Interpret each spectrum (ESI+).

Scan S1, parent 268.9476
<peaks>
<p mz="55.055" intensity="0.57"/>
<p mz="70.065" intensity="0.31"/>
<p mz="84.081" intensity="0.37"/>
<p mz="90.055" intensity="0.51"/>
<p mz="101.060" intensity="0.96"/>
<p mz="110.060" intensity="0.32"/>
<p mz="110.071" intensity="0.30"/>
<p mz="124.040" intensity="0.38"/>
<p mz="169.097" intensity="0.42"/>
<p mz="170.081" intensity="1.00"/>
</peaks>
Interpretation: Low-mass fragments fit 55.055 C4H7+. Formula: undetermined. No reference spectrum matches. Observed at 0.2 min.

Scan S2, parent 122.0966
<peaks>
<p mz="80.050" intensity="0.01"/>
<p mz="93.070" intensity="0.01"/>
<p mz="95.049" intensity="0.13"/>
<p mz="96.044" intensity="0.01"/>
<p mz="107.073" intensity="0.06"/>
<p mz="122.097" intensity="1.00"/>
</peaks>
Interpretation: Composition C8H12N+; not identified further. Observed at 0.3 min.

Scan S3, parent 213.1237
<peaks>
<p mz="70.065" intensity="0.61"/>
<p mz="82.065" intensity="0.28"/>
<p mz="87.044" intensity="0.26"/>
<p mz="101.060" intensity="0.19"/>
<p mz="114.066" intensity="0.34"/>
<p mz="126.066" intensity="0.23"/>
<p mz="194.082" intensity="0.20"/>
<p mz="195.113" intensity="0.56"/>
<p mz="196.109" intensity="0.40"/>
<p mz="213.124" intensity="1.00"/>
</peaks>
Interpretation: Ion C10H17N2O3+, likely [M+H]+ of C10H16N2O3; structure open. Class: Carboxylic acids and derivatives. (p = 0.73). Observed at 0.4 min.
Peak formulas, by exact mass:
  70.065 C4H8N+
  82.065 C5H8N+
  87.044 C4H7O2+
  101.060 C5H9O2+
  195.113 C10H15N2O2+ (loss of H2O)
  213.124 precursor

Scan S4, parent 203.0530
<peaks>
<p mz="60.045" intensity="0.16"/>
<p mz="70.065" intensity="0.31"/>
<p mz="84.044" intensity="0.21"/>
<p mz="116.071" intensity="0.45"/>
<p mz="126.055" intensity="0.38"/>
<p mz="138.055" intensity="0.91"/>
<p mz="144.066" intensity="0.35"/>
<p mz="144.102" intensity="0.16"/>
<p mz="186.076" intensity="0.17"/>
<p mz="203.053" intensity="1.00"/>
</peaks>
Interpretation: Low-mass fragments fit 138.055 C7H8NO2+, 126.055 C6H8NO2+, 84.044 C4H6NO+, 60.045 C2H6NO+. Possible markers: 84.044 (glutamate or glutamine fragment). Formula: undetermined. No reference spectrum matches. Observed at 0.3 min.

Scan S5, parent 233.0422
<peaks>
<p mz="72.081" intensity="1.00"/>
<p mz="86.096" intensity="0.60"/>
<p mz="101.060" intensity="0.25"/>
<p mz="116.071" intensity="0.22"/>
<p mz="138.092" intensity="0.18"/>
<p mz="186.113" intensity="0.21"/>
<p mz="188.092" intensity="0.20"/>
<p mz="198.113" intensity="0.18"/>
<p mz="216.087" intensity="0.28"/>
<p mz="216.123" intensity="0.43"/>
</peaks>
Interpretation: Low-mass fragments fit 116.071 C5H10NO2+, 72.081 C4H10N+. Formula: undetermined. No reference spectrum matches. Observed at 0.3 min.

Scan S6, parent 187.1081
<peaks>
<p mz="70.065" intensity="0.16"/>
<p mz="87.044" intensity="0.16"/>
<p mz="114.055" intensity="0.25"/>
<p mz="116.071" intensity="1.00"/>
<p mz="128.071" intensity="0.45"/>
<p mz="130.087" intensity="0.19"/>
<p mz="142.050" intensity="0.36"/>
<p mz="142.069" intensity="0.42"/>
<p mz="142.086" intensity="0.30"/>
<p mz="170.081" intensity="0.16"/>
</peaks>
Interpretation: Ion C8H15N2O3+, likely [M+H]+ of C8H14N2O3; structure open. (p = 0.79). Observed at 0.3 min.
Peak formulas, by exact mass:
  70.065 C4H8N+
  87.044 C4H7O2+
  114.055 C5H8NO2+ (loss of C3H7NO)
  116.071 C5H10NO2+ (loss of C3H5NO)
  128.071 C6H10NO2+ (loss of C2H5NO)
  130.087 C6H12NO2+ (loss of C2H3NO)
  142.050 C6H8NO3+ (loss of C2H7N)
  142.086 C7H12NO2+ (loss of CH3NO)
  170.081 C8H12NO3+ (loss of NH3)
Structure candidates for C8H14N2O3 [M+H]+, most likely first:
  0.30 Alanyl-proline, CC(N)C(=O)N1CCCC1C(=O)O
  0.03 1-[2-(methylamino)acetyl]pyrrolidine-2-carboxylic acid, CNCC(=O)N1CCCC1C(=O)O
  0.67 other

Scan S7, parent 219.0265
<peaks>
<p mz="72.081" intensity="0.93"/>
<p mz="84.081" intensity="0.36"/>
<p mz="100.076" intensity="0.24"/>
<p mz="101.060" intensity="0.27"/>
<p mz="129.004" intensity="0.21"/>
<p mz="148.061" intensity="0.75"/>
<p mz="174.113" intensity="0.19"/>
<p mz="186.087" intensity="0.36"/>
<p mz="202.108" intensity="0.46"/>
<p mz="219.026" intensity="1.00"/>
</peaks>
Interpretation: Formula: undetermined. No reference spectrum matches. Observed at 0.3 min.

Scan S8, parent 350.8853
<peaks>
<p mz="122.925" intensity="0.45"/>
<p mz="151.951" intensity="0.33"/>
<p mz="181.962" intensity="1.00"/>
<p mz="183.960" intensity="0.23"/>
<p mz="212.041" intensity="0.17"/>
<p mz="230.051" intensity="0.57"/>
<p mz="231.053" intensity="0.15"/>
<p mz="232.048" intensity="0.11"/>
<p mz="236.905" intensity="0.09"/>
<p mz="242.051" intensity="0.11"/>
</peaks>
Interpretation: Reads as inorganic or metal-containing ion. (p = 0.80). Observed at 0.2 min.

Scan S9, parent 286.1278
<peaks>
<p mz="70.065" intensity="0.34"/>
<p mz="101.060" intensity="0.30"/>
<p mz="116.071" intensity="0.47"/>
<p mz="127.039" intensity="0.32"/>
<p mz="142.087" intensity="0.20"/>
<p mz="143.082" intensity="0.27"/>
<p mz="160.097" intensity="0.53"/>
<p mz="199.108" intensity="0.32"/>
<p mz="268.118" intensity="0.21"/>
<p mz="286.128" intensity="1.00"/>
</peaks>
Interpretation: Ion formula probably C11H21NNaO6+. This ion alone may not settle the call. (p = 0.81). Observed at 0.3 min.
Peak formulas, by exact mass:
  70.065 C4H8N+
  101.060 C5H9O2+
  116.071 C5H10NO2+
  127.039 C6H7O3+
  142.087 C7H12NO2+
  160.097 C7H14NO3+
  286.128 precursor

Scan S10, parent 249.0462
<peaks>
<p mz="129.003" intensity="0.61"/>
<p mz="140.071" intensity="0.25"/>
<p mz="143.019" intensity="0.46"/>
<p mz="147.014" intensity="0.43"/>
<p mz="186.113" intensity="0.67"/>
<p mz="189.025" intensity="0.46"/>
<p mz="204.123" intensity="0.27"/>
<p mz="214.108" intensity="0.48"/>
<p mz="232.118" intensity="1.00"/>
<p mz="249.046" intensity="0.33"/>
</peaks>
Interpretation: Neutral losses: C2H4O2 to 189.025. Formula: undetermined. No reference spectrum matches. Observed at 0.3 min.

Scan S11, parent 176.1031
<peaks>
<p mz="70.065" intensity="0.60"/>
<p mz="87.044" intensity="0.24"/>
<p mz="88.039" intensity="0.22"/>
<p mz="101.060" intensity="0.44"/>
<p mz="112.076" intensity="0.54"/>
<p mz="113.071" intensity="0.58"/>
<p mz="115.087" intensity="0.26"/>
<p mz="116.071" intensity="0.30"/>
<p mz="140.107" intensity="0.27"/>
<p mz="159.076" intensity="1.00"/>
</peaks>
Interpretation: [M+H]+ of C6H13N3O3, probably Citrulline, NC(=O)NCCCC(N)C(=O)O. (p = 0.87). Observed at 0.3 min.
Peak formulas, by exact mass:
  70.065 C4H8N+
  87.044 C4H7O2+ (loss of C2H7N3O)
  88.039 C3H6NO2+ (loss of C3H8N2O)
  101.060 C5H9O2+ (loss of CH5N3O)
  113.071 C5H9N2O+ (loss of CH5NO2)
  115.087 C5H11N2O+ (loss of CH3NO2)
  116.071 C5H10NO2+ (piece *CCCC(N)C(=O)O)
  159.076 C6H11N2O3+ (loss of NH3)
Structure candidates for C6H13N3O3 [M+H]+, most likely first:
  0.87 Citrulline, NC(=O)NCCCC(N)C(=O)O
  0.13 other

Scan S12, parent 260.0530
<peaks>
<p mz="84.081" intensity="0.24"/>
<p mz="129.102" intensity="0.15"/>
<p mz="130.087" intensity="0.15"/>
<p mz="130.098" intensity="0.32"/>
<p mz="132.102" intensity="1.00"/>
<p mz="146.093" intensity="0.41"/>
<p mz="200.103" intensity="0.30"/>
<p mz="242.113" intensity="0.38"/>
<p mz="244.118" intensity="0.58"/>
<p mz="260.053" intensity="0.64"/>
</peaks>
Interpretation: Ion formula probably C8H15KNO6+. This ion alone may not settle the call. Observed at 0.3 min.

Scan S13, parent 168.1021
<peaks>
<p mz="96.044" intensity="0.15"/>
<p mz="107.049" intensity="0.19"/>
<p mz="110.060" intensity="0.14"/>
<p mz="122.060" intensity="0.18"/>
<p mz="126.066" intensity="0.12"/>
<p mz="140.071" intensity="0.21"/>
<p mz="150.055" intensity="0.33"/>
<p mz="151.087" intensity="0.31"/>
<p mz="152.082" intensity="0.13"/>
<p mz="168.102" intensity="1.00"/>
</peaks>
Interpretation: Ion C9H14NO2+, likely [M+H]+ of C9H13NO2; structure open. (p = 0.90). Observed at 0.4 min.
Peak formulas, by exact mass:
  96.044 C5H6NO+ (loss of C4H8O)
  107.049 C7H7O+ (loss of C2H7NO)
  110.060 C6H8NO+ (loss of C3H6O)
  122.060 C7H8NO+ (loss of C2H6O)
  140.071 C7H10NO2+ (loss of C2H4)
  168.102 precursor
Structure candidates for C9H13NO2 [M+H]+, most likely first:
  0.26 pyrithyldione, CCC1(CC)C(=O)C=CN=C1O
  0.11 1-(4-hydroxy-2,6-dimethyl-5,6-dihydropyridin-3-yl)ethanone, CC(=O)C1=C(O)CC(C)N=C1C
  0.04 CC1C(O)CC2C=CNC(=O)C21
  0.03 1,2-Diethyl-3-hydroxypyridin-4-one, CCc1c(O)c(=O)ccn1CC
  0.56 other

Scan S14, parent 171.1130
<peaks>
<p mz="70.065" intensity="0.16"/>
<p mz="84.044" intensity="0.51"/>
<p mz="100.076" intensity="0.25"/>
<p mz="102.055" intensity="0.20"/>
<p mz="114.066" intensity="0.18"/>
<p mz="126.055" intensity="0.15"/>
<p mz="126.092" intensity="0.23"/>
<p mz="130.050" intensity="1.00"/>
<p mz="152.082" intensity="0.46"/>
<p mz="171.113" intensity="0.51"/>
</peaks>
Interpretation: Ion C8H15N2O2+, likely [M+H]+ of C8H14N2O2; structure open. Observed at 0.3 min.

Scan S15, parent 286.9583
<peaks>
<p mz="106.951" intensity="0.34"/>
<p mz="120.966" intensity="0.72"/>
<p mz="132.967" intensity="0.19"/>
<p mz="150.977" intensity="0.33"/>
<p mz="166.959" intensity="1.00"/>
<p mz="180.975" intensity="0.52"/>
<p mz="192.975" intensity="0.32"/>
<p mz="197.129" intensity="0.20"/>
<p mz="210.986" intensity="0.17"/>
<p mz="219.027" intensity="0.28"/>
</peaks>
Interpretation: Formula: undetermined. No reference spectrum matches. Observed at 0.2 min.

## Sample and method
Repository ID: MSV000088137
